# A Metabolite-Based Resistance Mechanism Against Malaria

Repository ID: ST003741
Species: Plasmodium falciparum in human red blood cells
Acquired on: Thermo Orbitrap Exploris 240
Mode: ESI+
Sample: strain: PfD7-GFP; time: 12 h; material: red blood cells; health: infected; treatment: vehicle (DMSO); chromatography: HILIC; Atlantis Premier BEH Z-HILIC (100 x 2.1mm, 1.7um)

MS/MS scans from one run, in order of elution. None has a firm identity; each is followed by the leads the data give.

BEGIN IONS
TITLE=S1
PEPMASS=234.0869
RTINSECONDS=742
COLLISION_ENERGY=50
123.0553 100 C6H7N2O+
137.2387 18
120.2009 17
135.6447 17
198.2428 16
END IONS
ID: Ion formula probably C11H12N3O3+. This scan alone may not settle the call.

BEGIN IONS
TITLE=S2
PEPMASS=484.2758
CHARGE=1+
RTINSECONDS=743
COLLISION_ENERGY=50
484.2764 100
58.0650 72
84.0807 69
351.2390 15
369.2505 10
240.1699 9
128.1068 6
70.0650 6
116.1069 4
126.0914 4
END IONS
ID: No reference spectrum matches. Formula: undetermined. By mass alone: 128.1068 C7H14NO+, 126.0914 C7H12NO+, 116.1069 C6H14NO+, 84.0807 C5H10N+, 70.0650 C4H8N+, 58.0650 C3H8N+. Often a marker: 84.0807 (lysine or pipecolate immonium); isomers are possible.

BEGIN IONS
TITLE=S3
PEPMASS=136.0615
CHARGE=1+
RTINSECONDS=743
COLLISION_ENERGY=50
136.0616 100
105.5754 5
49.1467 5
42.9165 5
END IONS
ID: Composition C5H6N5+; not identified further. This scan alone may not settle the call.

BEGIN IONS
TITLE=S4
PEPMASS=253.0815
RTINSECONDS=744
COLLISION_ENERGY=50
123.0554 100 C6H7N2O+
113.0231 55 C5H5O3+
55.9562 36
190.1855 32
END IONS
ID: Ion formula probably C11H13N2O5+.
Candidates for C11H12N2O5 [M+H]+, with the chance of each: C=C1NC=C(COC(=O)C=CC(=O)OC)C(=O)N1, p=0.13 | C=C1NC(=O)C=C(COC(=O)C=CC(=O)OC)N1, p=0.03 | none of these, p=0.84

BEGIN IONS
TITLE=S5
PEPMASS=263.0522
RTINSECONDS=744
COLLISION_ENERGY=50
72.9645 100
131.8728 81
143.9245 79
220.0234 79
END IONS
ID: Reads as inorganic or metal-containing ion.

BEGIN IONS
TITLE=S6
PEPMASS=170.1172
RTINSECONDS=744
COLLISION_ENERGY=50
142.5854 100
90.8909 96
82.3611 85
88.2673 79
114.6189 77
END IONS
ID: Composition C9H16NO2+; not identified further. This scan alone may not settle the call. Much of the strong signal is not assigned to this ion.

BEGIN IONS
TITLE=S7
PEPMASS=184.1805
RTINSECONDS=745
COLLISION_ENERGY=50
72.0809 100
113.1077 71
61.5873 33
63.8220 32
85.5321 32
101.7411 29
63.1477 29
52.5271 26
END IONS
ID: Composition C10H22N3+; not identified further.

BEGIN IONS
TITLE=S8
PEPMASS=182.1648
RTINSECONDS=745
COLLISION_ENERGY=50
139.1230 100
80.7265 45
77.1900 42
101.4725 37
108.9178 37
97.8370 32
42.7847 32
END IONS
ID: Composition C10H20N3+; not identified further. This scan alone may not settle the call. Much of the strong signal is not assigned to this ion.
